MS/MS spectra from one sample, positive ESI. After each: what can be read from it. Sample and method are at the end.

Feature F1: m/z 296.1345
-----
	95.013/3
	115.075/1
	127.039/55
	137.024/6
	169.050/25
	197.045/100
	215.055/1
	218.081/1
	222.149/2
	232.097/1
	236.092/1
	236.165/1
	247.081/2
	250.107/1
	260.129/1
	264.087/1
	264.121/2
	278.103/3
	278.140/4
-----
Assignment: Likely formula C11H18O8 ([M+NH4]+, ion C11H22NO8+). Retention time: 231 s.
Peaks:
  m/z 127.039 C6H7O3+
  m/z 137.024 C7H5O3+
  m/z 169.050 C8H9O4+
  m/z 197.045 C9H9O5+

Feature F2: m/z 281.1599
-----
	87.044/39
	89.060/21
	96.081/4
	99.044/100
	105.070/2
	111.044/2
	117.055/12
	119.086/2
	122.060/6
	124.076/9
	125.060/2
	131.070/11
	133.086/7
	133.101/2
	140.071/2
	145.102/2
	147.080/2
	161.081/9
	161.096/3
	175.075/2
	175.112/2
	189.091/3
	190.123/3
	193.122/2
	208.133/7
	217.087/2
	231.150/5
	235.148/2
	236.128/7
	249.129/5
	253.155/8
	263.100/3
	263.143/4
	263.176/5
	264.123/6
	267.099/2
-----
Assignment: Tentative formulas, best first: C12H25O7+ (score 0.66, explains 55%). The first would be C12H24O7 as [M+H]+. Assuming C12H25O7+: peaks explained: 161.081 C7H13O4+, 133.086 C6H13O3+, 131.070 C6H11O3+, 117.055 C5H9O3+, 99.044 C5H7O2+, 89.060 C4H9O2+, 87.044 C4H7O2+. Retention time: 232 s.

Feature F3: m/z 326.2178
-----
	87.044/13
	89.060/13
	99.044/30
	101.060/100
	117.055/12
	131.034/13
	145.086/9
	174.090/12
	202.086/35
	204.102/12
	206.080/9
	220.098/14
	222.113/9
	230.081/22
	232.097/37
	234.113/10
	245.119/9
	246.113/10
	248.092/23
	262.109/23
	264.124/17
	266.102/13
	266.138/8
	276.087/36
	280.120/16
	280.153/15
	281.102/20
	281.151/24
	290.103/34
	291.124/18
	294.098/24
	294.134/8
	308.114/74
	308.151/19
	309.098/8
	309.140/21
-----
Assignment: Ion formula probably C14H32NO7+. This scan alone may not settle the call. Some main peaks are unassigned, so the spectrum may be mixed. Retention time: 233 s.

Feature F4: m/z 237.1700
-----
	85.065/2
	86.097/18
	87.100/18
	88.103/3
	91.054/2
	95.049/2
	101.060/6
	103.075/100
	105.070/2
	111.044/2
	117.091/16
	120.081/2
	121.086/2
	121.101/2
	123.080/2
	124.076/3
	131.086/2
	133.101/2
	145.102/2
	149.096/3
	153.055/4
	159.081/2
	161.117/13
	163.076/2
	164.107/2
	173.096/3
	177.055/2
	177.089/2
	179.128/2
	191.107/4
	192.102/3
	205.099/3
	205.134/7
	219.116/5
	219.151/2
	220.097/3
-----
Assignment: Fragments with one fitting formula: 161.117 C8H17O3+, 117.091 C6H13O2+, 103.075 C5H11O2+, 86.097 C5H12N+. Often a marker: 86.097 (leucine or isoleucine immonium); isomers are possible. Retention time: 233 s.

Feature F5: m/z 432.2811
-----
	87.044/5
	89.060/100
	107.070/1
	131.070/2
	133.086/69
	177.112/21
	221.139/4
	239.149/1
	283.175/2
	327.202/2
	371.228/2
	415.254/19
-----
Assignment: [M+NH4]+ of C18H38O10, probably Nonaethylene glycol, OCCOCCOCCOCCOCCOCCOCCOCCOCCO. Likely class: Organooxygen compounds. Retention time: 233 s.
Ranked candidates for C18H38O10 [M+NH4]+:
  0.88 Nonaethylene glycol, OCCOCCOCCOCCOCCOCCOCCOCCOCCO
  0.12 none of these
Peaks:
  m/z 87.044 C4H7O2+
  m/z 89.060 C4H9O2+
  m/z 133.086 C6H13O3+
  m/z 177.112 C8H17O4+
  m/z 221.139 C10H21O5+
  m/z 415.254 C18H39O10+

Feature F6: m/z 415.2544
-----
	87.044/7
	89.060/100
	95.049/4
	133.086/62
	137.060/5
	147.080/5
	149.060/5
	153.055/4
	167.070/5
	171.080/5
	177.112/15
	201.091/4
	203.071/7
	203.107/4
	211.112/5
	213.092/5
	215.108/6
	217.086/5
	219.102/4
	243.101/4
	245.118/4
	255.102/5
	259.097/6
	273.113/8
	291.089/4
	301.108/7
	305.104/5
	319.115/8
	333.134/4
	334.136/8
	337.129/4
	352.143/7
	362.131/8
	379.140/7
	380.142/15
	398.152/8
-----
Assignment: Tentatively Nonaethylene glycol, OCCOCCOCCOCCOCCOCCOCCOCCOCCO (C18H38O10, [M+H]+). Retention time: 234 s.
Ranked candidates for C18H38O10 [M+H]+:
  0.63 Nonaethylene glycol, OCCOCCOCCOCCOCCOCCOCCOCCOCCO
  0.37 none of these
Peaks:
  m/z 87.044 C4H7O2+
  m/z 89.060 C4H9O2+
  m/z 95.049 C6H7O+
  m/z 133.086 C6H13O3+
  m/z 137.060 C8H9O2+
  m/z 147.080 C10H11O+
  m/z 149.060 C9H9O2+
  m/z 153.055 C8H9O3+
  m/z 167.070 C9H11O3+
  m/z 171.080 C12H11O+
  m/z 177.112 C8H17O4+
  m/z 201.091 C13H13O2+
  m/z 203.071 C12H11O3+
  m/z 203.107 C13H15O2+
  m/z 211.112 C15H15O+
  m/z 213.092 C14H13O2+
  m/z 215.108 C14H15O2+
  m/z 217.086 C13H13O3+
  m/z 219.102 C13H15O3+

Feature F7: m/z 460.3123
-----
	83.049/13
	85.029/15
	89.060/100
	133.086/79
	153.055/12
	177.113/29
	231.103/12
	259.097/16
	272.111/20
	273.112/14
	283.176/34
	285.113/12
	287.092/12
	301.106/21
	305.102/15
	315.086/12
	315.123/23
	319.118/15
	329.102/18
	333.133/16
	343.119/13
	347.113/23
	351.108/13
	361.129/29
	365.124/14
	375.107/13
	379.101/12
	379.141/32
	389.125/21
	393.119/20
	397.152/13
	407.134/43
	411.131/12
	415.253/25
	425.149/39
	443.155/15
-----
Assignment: Ion formula probably C20H46NO10+. This scan alone may not settle the call. Some main peaks are unassigned, so the spectrum may be mixed. Retention time: 234 s.

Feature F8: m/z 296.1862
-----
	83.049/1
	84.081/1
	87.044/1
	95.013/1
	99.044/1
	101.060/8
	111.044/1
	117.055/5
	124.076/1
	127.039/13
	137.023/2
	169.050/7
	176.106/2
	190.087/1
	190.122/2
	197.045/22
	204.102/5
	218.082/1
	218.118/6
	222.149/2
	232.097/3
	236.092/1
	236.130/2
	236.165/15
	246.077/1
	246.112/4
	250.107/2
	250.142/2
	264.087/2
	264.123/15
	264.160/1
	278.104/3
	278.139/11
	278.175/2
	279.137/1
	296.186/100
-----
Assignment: Ion formula probably C16H26NO4+. Retention time: 235 s.

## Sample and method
Source given for the study: environmental samples
MS platform: Q Exactive
Preparation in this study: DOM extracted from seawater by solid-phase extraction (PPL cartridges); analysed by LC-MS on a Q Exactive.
Method: Q Exactive LC-MS
Setting: coral reef
Material: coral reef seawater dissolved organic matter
Extract: solid-phase extraction (PPL)
Project: DOM - Curacao Coral Reef
Repository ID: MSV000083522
